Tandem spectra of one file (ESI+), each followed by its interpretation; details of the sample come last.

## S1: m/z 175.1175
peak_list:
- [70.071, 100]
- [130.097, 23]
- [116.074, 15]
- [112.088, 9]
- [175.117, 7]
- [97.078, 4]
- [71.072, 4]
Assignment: The ion is C6H15N4O2+. A better scan would help confirm this. Some main peaks are unassigned, so the spectrum may be mixed. Elutes at 0.2 min.

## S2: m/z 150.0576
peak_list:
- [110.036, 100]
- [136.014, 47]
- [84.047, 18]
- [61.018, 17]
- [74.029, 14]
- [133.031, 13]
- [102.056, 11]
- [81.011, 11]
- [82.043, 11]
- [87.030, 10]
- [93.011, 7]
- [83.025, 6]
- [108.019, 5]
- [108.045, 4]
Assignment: Tentative composition C5H12NO2S+. Some main peaks are unassigned, so the spectrum may be mixed. Elutes at 0.4 min.

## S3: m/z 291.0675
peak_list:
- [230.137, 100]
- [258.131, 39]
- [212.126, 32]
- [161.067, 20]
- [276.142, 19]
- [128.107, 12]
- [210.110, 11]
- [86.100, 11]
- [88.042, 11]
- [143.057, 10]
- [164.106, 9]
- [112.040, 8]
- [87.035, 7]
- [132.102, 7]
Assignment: The ion is C10H12N4NaO5+. Some main peaks are unassigned, so the spectrum may be mixed. Elutes at 0.5 min.

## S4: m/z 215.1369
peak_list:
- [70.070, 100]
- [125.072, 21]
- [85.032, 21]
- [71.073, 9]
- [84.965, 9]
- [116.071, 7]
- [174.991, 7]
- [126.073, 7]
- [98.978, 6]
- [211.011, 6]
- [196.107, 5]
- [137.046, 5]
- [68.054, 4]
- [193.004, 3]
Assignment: The ion is C10H19N2O3+. A better scan would help confirm this. Some main peaks are unassigned, so the spectrum may be mixed. Elutes at 0.5 min.

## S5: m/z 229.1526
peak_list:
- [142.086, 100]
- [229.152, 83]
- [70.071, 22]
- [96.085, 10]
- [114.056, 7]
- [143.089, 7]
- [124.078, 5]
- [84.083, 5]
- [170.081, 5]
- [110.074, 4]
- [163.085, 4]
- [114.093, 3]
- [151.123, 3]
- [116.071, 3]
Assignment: Tentatively Tmap, CC(C(=O)N1CCCC1C(=O)[O-])[N+](C)(C)C (C11H21N2O3, [M]+). (p = 0.65). Elutes at 0.5 min.
Peak assignments: 229.152 = precursor; 170.081 = C8H12NO3+ loss of C3H9N; 142.086 = C7H12NO2+ loss of C4H9NO; 114.056 = C5H8NO2+ loss of C6H13NO
Ranked candidates: Tmap, CC(C(=O)N1CCCC1C(=O)[O-])[N+](C)(C)C as [M]+ 0.65; C[N+](C)(C)CCC(=O)N1CCCC1C(=O)O as [M]+ (in silico) 0.03; none of these 0.32

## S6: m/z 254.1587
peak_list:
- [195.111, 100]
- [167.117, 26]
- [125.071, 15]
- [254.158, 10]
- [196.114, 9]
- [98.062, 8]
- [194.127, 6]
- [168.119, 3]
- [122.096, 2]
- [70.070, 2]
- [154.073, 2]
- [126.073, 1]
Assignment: Tentatively Verpacamide A, NC(N)=NCCCC1NC(=O)C2CCCN2C1=O or a related isomer (C11H19N5O2, [M+H]+). Likely class: Carboxylic acids and derivatives. (p = 0.68). Elutes at 0.5 min.
Peak assignments: 254.158 = precursor; 194.127 = C10H16N3O+ loss of CH4N2O; 167.117 = C9H15N2O+ loss of C2H5N3O; 125.071 = C6H9N2O+ loss of C5H11N3O
Ranked candidates for C11H19N5O2 [M+H]+: Verpacamide A, NC(N)=NCCCC1NC(=O)C2CCCN2C1=O 0.68; none of these 0.32

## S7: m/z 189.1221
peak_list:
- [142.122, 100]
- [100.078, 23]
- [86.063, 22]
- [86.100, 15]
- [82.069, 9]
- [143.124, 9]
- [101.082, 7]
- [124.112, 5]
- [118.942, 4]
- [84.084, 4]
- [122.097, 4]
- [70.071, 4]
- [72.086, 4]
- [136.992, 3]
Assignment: Tentative composition C8H17N2O3+. A better scan would help confirm this. Elutes at 0.5 min.

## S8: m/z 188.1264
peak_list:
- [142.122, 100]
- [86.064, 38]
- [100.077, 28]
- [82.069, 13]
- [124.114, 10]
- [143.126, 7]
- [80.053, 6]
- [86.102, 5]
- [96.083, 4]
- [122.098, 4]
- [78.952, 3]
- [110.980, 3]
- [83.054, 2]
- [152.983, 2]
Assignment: Likely 4-methyl-2-(2-oxopropylamino)pentanoic acid, CC(=O)CNC(CC(C)C)C(=O)O or a close isomer (C9H17NO3, [M+H]+). Likely class: Carboxylic acids and derivatives. A better scan would help confirm this. (p = 0.71). Elutes at 0.6 min.
Peak assignments: 142.122 = C8H16NO+ loss of CH2O2; 100.077 = C5H10NO+ loss of C4H8O2
Ranked candidates for C9H17NO3 [M+H]+: 4-methyl-2-(2-oxopropylamino)pentanoic acid, CC(=O)CNC(CC(C)C)C(=O)O 0.71; CC(C)CC(NC(C)C=O)C(=O)O 0.05; none of these 0.24

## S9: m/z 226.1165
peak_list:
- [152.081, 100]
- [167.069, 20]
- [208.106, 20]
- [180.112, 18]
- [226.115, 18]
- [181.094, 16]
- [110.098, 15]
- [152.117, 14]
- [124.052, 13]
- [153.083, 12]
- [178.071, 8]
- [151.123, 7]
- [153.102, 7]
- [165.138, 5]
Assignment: Tentative composition C10H16N3O3+. (p = 0.52). Elutes at 0.6 min.
Peak assignments: 208.106 = C10H14N3O2+ loss of H2O; 180.112 = C9H14N3O+ loss of CH2O2; 167.069 = C9H11O3+ loss of CH5N3; 153.102 = C8H13N2O+ loss of C2H3NO2; 152.117 = C8H14N3+ loss of C2H2O3; 152.081 = C7H10N3O+ loss of C3H6O2; 151.123 = C9H15N2+ loss of CHNO3; 110.098 = C7H12N+ loss of C3H4N2O3

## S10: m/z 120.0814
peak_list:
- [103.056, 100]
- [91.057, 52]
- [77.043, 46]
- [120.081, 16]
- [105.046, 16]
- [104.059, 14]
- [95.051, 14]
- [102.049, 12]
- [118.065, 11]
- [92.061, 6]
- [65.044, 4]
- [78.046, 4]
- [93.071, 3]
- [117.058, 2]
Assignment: Tentative composition C8H10N+. A better scan would help confirm this. Some main peaks are unassigned, so the spectrum may be mixed. Elutes at 0.7 min.

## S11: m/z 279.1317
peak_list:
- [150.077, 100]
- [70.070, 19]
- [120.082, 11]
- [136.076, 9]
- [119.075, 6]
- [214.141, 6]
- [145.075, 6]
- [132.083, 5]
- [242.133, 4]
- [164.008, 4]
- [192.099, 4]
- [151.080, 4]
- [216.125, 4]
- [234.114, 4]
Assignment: Likely tyrosyl-proline, NC(Cc1ccc(O)cc1)C(=O)N1CCCC1C(=O)O or a close isomer (C14H18N2O4, [M+H]+). Likely class: Carboxylic acids and derivatives. A better scan would help confirm this. (p = 0.72). Elutes at 0.7 min.
Peak assignments: 150.077 = C5H12NO4+ loss of C9H7N; 145.075 = C9H9N2+ loss of C5H10O4; 136.076 = C8H10NO+ loss of C6H9NO3; 120.082 = C8H10N+ loss of C6H9NO4
Ranked candidates for C14H18N2O4 [M+H]+: tyrosyl-proline, NC(Cc1ccc(O)cc1)C(=O)N1CCCC1C(=O)O 0.72; none of these 0.28

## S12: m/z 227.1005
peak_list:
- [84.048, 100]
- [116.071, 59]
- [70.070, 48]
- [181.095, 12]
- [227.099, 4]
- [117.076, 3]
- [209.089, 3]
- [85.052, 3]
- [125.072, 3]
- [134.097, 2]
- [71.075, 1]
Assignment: The ion is C10H15N2O4+. Some main peaks are unassigned, so the spectrum may be mixed. Elutes at 0.8 min.

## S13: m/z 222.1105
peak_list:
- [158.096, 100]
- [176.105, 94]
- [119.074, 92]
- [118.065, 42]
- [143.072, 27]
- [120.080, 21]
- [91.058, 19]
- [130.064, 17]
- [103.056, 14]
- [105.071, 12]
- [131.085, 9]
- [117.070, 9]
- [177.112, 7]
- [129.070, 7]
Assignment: Tentatively 2-(2-oxopropylamino)-3-phenylpropanoic acid, CC(=O)CNC(Cc1ccccc1)C(=O)O (C12H15NO3, [M+H]+). Likely class: Carboxylic acids and derivatives. (p = 0.63). Elutes at 1.0 min.
Peak assignments: 176.105 = C11H14NO+ loss of CH2O2; 158.096 = C11H12N+ loss of CH2O2 + H2O; 131.085 = C10H11+ loss of C2H5NO3; 130.064 = C9H8N+ loss of C3H8O3; 129.070 = C10H9+ loss of C2H7NO3; 120.080 = C8H10N+ loss of C4H6O3; 118.065 = C8H8N+ loss of C4H8O3; 117.070 = C9H9+ loss of C3H7NO3; 105.071 = C8H9+ loss of C4H7NO3
Ranked candidates for C12H15NO3 [M+H]+: 2-(2-oxopropylamino)-3-phenylpropanoic acid, CC(=O)CNC(Cc1ccccc1)C(=O)O 0.63; none of these 0.37

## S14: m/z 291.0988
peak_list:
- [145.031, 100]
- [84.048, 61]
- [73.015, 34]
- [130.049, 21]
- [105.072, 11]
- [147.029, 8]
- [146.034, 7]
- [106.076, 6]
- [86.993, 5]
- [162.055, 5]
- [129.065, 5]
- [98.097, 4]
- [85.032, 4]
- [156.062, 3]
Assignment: Likely Glutamyl-S-allylcysteine, C=CCSCC(NC(=O)CCC(N)C(=O)O)C(=O)O (C11H18N2O5S, [M+H]+). Likely class: Carboxylic acids and derivatives. (p = 0.82). Elutes at 1.1 min.
Peak assignments: 162.055 = C9H8NO2+ loss of C2H11NO3S; 147.029 = C5H7O5+ loss of C6H12N2S; 145.031 = C6H9O2S+ (*C(CSCC=C)C(=O)O); 130.049 = C5H8NO3+ (*C(=O)CCC(N)C(=O)O); 129.065 = C5H9N2O2+ loss of C6H10O3S; 98.097 = C6H12N+ loss of C5H7NO5S
Ranked candidates for C11H18N2O5S [M+H]+: Glutamyl-S-allylcysteine, C=CCSCC(NC(=O)CCC(N)C(=O)O)C(=O)O 0.82; none of these 0.18

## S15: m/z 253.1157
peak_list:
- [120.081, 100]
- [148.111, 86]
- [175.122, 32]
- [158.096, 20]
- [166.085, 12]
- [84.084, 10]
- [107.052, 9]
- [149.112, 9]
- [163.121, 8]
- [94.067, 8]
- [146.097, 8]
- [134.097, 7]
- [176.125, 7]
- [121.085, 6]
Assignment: Tentative composition C12H17N2O4+. (p = 0.59). Elutes at 1.2 min.
Peak assignments: 175.122 = C11H15N2+ loss of CH2O4; 166.085 = C9H12NO2+ loss of C3H5NO2; 163.121 = C10H15N2+ loss of C2H2O4; 158.096 = C11H12N+ loss of CH5NO4; 148.111 = C10H14N+ loss of C2H3NO4; 146.097 = C10H12N+ loss of C2H5NO4; 134.097 = C9H12N+ loss of C3H5NO4; 120.081 = C8H10N+ loss of C4H7NO4

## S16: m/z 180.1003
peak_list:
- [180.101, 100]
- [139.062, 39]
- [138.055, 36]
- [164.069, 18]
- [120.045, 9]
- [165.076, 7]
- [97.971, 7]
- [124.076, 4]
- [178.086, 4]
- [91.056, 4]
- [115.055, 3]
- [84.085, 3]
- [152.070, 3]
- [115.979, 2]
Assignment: Likely formula C10H13NO2 ([M+H]+, ion C10H14NO2+). (p = 0.88). Elutes at 1.2 min.
Peak assignments: 180.101 = precursor; 164.069 = C9H10NO2+ loss of CH4; 152.070 = C8H10NO2+ loss of C2H4; 138.055 = C7H8NO2+ loss of C3H6; 124.076 = C7H10NO+ loss of C3H4O; 120.045 = C7H6NO+ loss of C3H8O; 115.055 = C9H7+ loss of CH7NO2

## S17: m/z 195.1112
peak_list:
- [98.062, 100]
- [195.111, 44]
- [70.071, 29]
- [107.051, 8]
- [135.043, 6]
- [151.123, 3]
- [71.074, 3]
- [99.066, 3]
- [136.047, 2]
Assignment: Tentative composition C10H15N2O2+. The call may need more than this one scan. Some main peaks are unassigned, so the spectrum may be mixed. Elutes at 1.3 min.

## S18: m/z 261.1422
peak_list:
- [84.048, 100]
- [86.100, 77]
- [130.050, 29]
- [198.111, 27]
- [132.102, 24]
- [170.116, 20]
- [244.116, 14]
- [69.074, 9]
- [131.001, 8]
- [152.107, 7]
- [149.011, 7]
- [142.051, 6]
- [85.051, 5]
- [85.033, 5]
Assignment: The ion is C11H21N2O5+. Some main peaks are unassigned, so the spectrum may be mixed. Elutes at 1.4 min.

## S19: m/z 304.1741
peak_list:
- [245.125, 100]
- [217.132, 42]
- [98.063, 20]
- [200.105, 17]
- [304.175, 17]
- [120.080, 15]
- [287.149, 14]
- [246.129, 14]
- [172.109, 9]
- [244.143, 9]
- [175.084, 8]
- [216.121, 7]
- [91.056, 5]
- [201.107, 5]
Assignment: Likely N=C(N)NCCCC1NC(=O)C(Cc2ccccc2)NC1=O or a close isomer (C15H21N5O2, [M+H]+). Likely class: Carboxylic acids and derivatives. (p = 0.74). Elutes at 1.5 min.
Peak assignments: 304.175 = precursor; 287.149 = C15H19N4O2+ loss of NH3; 245.125 = C14H17N2O2+ loss of CH5N3; 244.143 = C14H18N3O+ loss of CH4N2O; 172.109 = C7H14N3O2+ loss of C8H8N2; 120.080 = C8H10N+ loss of C7H12N4O2; 91.056 = C7H7+
Ranked candidates for C15H21N5O2 [M+H]+: N=C(N)NCCCC1NC(=O)C(Cc2ccccc2)NC1=O 0.74; none of these 0.26

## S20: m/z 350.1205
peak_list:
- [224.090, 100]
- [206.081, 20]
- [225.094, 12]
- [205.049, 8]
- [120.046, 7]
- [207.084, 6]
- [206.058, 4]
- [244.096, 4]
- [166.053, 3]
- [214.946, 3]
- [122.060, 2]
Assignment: Likely formula C17H19NO7 ([M+H]+, ion C17H20NO7+). (p = 0.84). Elutes at 2.3 min.
Peak assignments: 224.090 = C11H14NO4+ loss of C6H6O3; 206.081 = C11H12NO3+ loss of C6H8O4; 206.058 = C14H8NO+ loss of C3H12O6; 205.049 = C11H9O4+ loss of C6H11NO3

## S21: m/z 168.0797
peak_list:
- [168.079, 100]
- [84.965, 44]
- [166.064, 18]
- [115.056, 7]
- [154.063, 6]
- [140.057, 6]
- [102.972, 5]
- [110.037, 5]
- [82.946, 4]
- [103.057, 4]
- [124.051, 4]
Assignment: The ion is C12H10N+. Elutes at 2.8 min.

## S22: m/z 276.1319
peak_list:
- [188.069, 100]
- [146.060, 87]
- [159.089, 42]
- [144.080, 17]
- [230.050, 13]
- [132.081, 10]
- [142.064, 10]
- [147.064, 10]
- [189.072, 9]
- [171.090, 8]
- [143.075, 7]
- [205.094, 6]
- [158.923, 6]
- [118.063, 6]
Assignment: Tentatively Alanyl-tryptophan, CC(N)C(=O)NC(Cc1c[nH]c2ccccc12)C(=O)O or a related isomer (C14H17N3O3, [M+H]+). Likely class: Carboxylic acids and derivatives. (p = 0.53). Elutes at 3.0 min.
Peak assignments: 188.069 = C11H10NO2+ loss of C3H8N2O; 171.090 = C11H11N2+ loss of C3H7NO3; 146.060 = C9H8NO+ loss of C5H10N2O2; 144.080 = C10H10N+ loss of C4H8N2O3; 142.064 = C10H8N+ loss of C4H10N2O3; 132.081 = C9H10N+ loss of C5H8N2O3
Ranked candidates for C14H17N3O3 [M+H]+: Alanyl-tryptophan, CC(N)C(=O)NC(Cc1c[nH]c2ccccc12)C(=O)O 0.53; none of these 0.47

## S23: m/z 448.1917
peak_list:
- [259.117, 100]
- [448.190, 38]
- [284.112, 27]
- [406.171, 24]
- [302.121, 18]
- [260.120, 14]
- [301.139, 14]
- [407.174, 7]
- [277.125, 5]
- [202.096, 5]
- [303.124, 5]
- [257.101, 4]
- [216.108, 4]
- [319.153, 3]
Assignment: Tentatively NC1=NC2NCC(CNc3ccc(C(=O)NC(CCC(=O)O)C(=O)O)cc3)NC2C(=O)N1 (C19H25N7O6, [M+H]+). Likely class: Carboxylic acids and derivatives. (p = 0.59). Elutes at 3.1 min.
Peak assignments: 448.190 = precursor; 406.171 = C18H24N5O6+ loss of CH2N2; 277.125 = C8H17N6O5+ loss of C11H9NO
Ranked candidates for C19H25N7O6 [M+H]+: NC1=NC2NCC(CNc3ccc(C(=O)NC(CCC(=O)O)C(=O)O)cc3)NC2C(=O)N1 0.59; none of these 0.41

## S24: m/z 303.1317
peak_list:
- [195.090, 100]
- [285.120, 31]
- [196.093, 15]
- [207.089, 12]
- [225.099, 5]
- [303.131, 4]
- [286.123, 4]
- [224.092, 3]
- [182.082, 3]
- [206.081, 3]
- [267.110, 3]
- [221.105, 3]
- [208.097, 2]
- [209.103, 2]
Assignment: Tentatively Aspergillspin B, OCC(O)C(O)CC(O)c1nccc2c1[nH]c1ccccc12 (C16H18N2O4, [M+H]+). Likely class: Harmala alkaloids. (p = 0.63). Elutes at 3.1 min.
Peak assignments: 303.131 = precursor; 285.120 = C16H17N2O3+ loss of H2O; 195.090 = C13H11N2+ loss of C3H8O4
Ranked candidates for C16H18N2O4 [M+H]+: Aspergillspin B, OCC(O)C(O)CC(O)c1nccc2c1[nH]c1ccccc12 0.63; none of these 0.37

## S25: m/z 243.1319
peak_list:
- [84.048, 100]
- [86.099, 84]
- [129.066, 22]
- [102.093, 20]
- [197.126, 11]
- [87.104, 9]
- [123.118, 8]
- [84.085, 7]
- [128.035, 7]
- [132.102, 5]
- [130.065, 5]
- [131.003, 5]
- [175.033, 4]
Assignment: Tentative composition C11H19N2O4+. A better scan would help confirm this. Some main peaks are unassigned, so the spectrum may be mixed. Elutes at 3.2 min.

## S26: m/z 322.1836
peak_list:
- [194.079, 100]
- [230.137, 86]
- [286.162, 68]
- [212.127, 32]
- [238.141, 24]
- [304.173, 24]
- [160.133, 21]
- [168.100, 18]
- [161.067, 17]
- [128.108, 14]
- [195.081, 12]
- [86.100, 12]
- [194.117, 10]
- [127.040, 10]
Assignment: Likely formula C14H27NO7 ([M+H]+, ion C14H28NO7+). Likely class: Carboxylic acids and derivatives. A better scan would help confirm this. (p = 0.91). Elutes at 3.2 min.
Peak assignments: 304.173 = C14H26NO6+ loss of H2O; 286.162 = C14H24NO5+ loss of 2 H2O; 230.137 = C11H20NO4+ loss of C3H8O3; 212.127 = C11H18NO3+ loss of C3H10O4; 194.117 = C11H16NO2+ loss of C3H12O5; 168.100 = C9H14NO2+ loss of C5H14O5; 160.133 = C8H18NO2+ loss of C6H10O5; 128.108 = C7H14NO+ loss of C7H14O6; 127.040 = C6H7O3+ loss of C8H21NO4

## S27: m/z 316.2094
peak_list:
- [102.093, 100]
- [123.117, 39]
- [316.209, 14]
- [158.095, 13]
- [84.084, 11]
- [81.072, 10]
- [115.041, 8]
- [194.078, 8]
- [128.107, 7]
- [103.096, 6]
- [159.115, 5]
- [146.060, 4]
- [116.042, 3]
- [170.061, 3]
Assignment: Tentative composition C16H30NO5+. A better scan would help confirm this. Some main peaks are unassigned, so the spectrum may be mixed. Elutes at 3.2 min.

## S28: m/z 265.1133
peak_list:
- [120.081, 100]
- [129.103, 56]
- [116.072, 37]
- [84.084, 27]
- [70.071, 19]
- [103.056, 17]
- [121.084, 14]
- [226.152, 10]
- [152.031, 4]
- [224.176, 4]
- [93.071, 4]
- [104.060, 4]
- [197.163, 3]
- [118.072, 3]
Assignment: Likely formula C11H18N2O4 ([M+Na]+, ion C11H18N2NaO4+). Likely class: Carboxylic acids and derivatives. Another ion of the same compound would help confirm this. (p = 0.77). Elutes at 3.4 min.
Peak assignments: 152.031 = C5H7NNaO3+ loss of C6H11NO; 129.103 = C6H13N2O+ loss of C5H5NaO3; 120.081 = C8H10N+ loss of C3H8NNaO4; 116.072 = C5H10NO2+ loss of C6H8NNaO2; 103.056 = C8H7+ loss of C3H11N2NaO4

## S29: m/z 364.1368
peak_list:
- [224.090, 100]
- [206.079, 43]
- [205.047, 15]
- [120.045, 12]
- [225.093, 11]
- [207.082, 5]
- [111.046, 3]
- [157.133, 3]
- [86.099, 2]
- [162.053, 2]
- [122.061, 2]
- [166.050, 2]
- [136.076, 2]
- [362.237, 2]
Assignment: Tentative composition C18H22NO7+. (p = 0.73). Elutes at 3.4 min.
Peak assignments: 224.090 = C11H14NO4+ loss of C7H8O3; 206.079 = C11H12NO3+ loss of C7H10O4; 205.047 = C11H9O4+ loss of C7H13NO3; 120.045 = C7H6NO+

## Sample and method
Source given for the study: food metagenome
Acquired on: maXis
This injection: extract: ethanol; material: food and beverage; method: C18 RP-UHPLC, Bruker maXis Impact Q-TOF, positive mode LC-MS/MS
Dataset: Global Foodomics dataset 3500
Accession: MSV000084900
